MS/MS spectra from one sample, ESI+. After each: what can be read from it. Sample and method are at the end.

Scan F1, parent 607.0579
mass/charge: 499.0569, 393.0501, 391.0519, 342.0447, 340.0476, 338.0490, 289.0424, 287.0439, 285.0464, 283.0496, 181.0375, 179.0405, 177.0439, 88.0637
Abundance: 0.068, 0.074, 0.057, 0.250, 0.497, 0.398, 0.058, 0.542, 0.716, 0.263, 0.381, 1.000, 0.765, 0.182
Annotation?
Candidate ion formulas, none certain: C26H15N4O14+, score 0.13. Retention 37 s.

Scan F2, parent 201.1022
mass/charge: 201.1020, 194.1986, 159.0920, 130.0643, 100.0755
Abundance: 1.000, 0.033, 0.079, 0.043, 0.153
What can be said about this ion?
Ion C12H13N2O+, likely [M+H]+ of C12H12N2O; structure open. Retention 72 s.

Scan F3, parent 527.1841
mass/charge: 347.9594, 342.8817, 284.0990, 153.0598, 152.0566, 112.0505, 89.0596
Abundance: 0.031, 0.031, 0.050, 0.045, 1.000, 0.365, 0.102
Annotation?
Fragments with one fitting formula: 112.0505 C4H6N3O+, 89.0596 C4H9O2+. Retention 191 s.

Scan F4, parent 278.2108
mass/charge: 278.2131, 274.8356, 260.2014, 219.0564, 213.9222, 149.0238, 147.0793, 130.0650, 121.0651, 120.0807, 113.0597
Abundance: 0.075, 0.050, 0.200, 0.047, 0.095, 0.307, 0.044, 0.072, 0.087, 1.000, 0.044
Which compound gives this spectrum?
Best ion formula, uncertain: C17H28NO2+. Retention 227 s.
Peak formulas, by exact mass: 278.2131 C17H28NO2+ precursor; 260.2014 C17H26NO+ (H2O lost); 130.0650 C9H8N+; 121.0651 C8H9O+; 120.0807 C8H10N+; 113.0597 C6H9O2+
Chance of each structure for C17H27NO2 [M+H]+: 4-[2-(benzylamino)ethyl]-2-ethyl-2-methyloxan-4-ol, CCC1(C)CC(O)(CCNCc2ccccc2)CCO1: 11%; Venlafaxine, COc1ccc(C(CN(C)C)C2(O)CCCCC2)cc1: 7%; N-[4-(1-hydroxyethyl)phenyl]nonanamide, CCCCCCCCC(=O)Nc1ccc(C(C)O)cc1: 4%; something else: 78%

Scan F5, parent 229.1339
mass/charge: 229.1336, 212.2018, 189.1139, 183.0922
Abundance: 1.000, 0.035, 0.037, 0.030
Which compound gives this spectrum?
Ion C14H17N2O+, likely [M+H]+ of C14H16N2O; structure open. Retention 247 s.
Peak formulas, by exact mass: 229.1336 C14H17N2O+ precursor; 189.1139 C12H15NO+•; 183.0922 C12H11N2+ (C2H6O lost)

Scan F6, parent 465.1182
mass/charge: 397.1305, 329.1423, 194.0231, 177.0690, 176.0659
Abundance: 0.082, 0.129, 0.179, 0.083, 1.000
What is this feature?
No annotation. Retention 272 s.

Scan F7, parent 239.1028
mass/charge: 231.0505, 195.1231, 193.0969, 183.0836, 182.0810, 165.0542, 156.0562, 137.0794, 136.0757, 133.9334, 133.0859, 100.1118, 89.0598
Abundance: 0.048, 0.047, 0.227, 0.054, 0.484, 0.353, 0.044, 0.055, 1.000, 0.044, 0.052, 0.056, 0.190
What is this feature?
[M+H]+ of C11H14N2O4; probably Gly-Tyr, NCC(=O)NC(Cc1ccc(O)cc1)C(=O)O or a near isomer. Retention 300 s.
Peak formulas, by exact mass: 193.0969 C10H13N2O2+ (CH2O2 lost); 182.0810 C9H12NO3+ (C2H3NO lost); 165.0542 C9H9O3+ (C2H6N2O lost); 136.0757 C8H10NO+; 89.0598 C4H9O2+
Chance of each structure for C11H14N2O4 [M+H]+: Gly-Tyr, NCC(=O)NC(Cc1ccc(O)cc1)C(=O)O: 90%; something else: 10%

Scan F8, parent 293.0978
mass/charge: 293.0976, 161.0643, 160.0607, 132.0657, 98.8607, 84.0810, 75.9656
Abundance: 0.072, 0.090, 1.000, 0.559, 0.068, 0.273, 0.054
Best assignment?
Likely EDTA, O=C(O)CN(CCN(CC(=O)O)CC(=O)O)CC(=O)O (C10H16N2O8, [M+H]+). Class: Carboxylic acids and derivatives. Retention 364 s.
Peak formulas, by exact mass: 293.0976 C10H17N2O8+ precursor; 160.0607 C6H10NO4+; 132.0657 C5H10NO3+; 84.0810 C5H10N+
Chance of each structure for C10H16N2O8 [M+H]+: EDTA, O=C(O)CN(CCN(CC(=O)O)CC(=O)O)CC(=O)O: 88%; something else: 12%

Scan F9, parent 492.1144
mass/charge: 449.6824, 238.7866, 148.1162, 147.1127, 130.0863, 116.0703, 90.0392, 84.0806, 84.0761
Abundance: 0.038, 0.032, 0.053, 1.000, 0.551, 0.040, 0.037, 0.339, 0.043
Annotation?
Candidate ion formulas, none certain: C15H22N7O10S+, score 0.17. Fragments with one fitting formula: 147.1127 C6H15N2O2+, 130.0863 C6H12NO2+, 84.0806 C5H10N+. Retention 382 s.

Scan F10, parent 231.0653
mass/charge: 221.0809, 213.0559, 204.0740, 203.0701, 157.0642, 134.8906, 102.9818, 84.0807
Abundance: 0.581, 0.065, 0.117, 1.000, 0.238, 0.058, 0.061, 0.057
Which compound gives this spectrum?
Losses from the precursor: CO to 203.0701, C2H2O3 to 157.0642. Fragments with one fitting formula: 84.0807 C5H10N+. Retention 384 s.

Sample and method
Species: Homo sapiens
Acquired on: Q Exactive
Material: sputum
Aspergillus reads: present
Extract: methanol, then water/methanol 4:1
Method: HILIC positive DDA Q Exactive
Clinical group: cystic fibrosis
Treatment: tobramycin
Title: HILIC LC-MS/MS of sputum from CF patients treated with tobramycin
